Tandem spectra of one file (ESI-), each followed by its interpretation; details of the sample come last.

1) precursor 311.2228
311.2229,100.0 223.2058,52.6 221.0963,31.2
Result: Ion formula C18H31O4-; adduct and structure open. This scan alone may not settle the call. The spectrum may be mixed. RT 883 s. Energy setting: 30.
Assigned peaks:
  311.2229: C18H31O4- precursor
  223.2058: C15H27O- loss of C3H4O3

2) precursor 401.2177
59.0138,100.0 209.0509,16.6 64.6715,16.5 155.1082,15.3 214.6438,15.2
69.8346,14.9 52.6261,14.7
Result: Ion formula C20H33O8-; adduct and structure open. The spectrum may be mixed. RT 884 s. Energy setting: 30.
Assigned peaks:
  155.1082: C9H15O2-
  59.0138: C2H3O2-

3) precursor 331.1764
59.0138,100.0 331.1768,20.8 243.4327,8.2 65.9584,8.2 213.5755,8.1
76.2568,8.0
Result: Ion formula C16H27O7-; adduct and structure open. This scan alone may not settle the call. The spectrum may be mixed. RT 884 s. Energy setting: 30.
Assigned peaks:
  331.1768: C16H27O7- precursor
  59.0138: C2H3O2-

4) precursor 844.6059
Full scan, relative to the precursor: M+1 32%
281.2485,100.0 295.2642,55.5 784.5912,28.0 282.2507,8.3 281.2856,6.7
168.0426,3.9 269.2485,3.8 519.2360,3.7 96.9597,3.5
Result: Ion formula probably C46H87NO10P-. RT 884 s. Energy setting: 30.
Assigned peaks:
  295.2642: C19H35O2-
  281.2856: C19H37O-
  281.2485: C18H33O2-

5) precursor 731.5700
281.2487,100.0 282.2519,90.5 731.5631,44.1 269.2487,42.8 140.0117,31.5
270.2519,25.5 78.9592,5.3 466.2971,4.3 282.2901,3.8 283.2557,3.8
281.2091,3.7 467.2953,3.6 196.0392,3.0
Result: Tentatively the lipid PE-Cer 38:1;O3 (C40H81N2O7P, [M-H]-). The spectrum may be mixed. RT 885 s. Energy setting: 30.
Assigned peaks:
  731.5631: C40H80N2O7P- precursor
  281.2487: C18H33O2-
  269.2487: C17H33O2-
  140.0117: C2H7NO4P-
  78.9592: O3P-

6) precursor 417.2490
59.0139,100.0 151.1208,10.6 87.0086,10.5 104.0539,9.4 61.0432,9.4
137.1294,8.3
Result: Ion formula probably C21H37O8-. The spectrum may be mixed. RT 885 s. Energy setting: 30.
Assigned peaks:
  87.0086: C3H3O3-
  59.0139: C2H3O2-

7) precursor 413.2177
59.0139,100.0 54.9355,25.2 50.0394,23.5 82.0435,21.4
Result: Ion formula probably C21H33O8-. The spectrum may be mixed. RT 885 s. Energy setting: 30.
Assigned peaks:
  59.0139: C2H3O2-

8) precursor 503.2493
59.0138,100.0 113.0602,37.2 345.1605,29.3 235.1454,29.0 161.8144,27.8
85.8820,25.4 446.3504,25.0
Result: Ion formula probably C24H39O11-. Another ion of the same compound would help confirm this. The spectrum may be mixed. RT 885 s. Energy setting: 30.
Assigned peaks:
  113.0602: C6H9O2-
  59.0138: C2H3O2-

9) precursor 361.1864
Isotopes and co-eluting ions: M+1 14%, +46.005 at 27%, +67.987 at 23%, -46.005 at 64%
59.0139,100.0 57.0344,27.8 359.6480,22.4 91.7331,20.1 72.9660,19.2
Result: Ion formula C17H29O8-; adduct and structure open. RT 886 s. Energy setting: 30.
Assigned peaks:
  59.0139: C2H3O2-
  57.0344: C3H5O-

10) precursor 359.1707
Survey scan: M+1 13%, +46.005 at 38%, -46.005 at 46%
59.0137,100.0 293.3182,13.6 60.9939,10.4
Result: Ion formula C17H27O8-; adduct and structure open. RT 886 s. Energy setting: 30.
Assigned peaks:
  60.9939: CHO3-
  59.0137: C2H3O2-

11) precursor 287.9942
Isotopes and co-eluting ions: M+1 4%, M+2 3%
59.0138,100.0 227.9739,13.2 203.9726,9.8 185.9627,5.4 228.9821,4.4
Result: Precursor loses C2H4O2 to 227.9739. Tentative formulas, best first: C8H8N3O5P2- 0.54. Top candidate: [M-H]- of C8H9N3O5P2. If C8H8N3O5P2-: main product ions: 227.9739 C6H4N3O3P2-, 203.9726 C4H4N3O3P2-, 59.0138 C2H3O2-. RT 887 s. Energy setting: 30.

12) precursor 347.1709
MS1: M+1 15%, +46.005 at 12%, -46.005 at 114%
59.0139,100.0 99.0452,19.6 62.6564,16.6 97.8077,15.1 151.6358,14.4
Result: Ion formula C16H27O8-; adduct and structure open. RT 887 s. Energy setting: 30.
Assigned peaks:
  99.0452: C5H7O2-
  59.0139: C2H3O2-

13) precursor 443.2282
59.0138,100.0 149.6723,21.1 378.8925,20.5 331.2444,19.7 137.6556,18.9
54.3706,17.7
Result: Ion formula C22H35O9-; adduct and structure open. Another ion of the same compound would help confirm this. The spectrum may be mixed. RT 888 s. Energy setting: 30.
Assigned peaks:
  59.0138: C2H3O2-

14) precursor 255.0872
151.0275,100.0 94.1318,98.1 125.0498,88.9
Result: Ion formula C12H15O6-; adduct and structure open. This scan alone may not settle the call. The spectrum may be mixed. RT 888 s. Energy setting: 30.

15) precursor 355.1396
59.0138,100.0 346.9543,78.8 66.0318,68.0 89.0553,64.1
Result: Ion formula probably C17H23O8-. The spectrum may be mixed. RT 888 s. Energy setting: 30.

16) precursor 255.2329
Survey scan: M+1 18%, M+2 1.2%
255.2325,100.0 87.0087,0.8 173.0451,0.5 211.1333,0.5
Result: Ion formula probably C16H31O2-. This scan alone may not settle the call. RT 888 s. Energy setting: 30.

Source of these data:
Organism: Caenorhabditis elegans
Acquired on: Thermo Orbitrap ID-X Tribrid
Preparation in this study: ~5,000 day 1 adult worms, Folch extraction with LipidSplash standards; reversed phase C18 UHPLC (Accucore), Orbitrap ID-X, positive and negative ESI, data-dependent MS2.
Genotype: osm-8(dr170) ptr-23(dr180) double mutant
Method: negative mode lipidomics, C18
Material: whole worms (day 1 adults)
Time: day 1 adult
Medium: NGM plates with OP50, 51 mM NaCl
Study: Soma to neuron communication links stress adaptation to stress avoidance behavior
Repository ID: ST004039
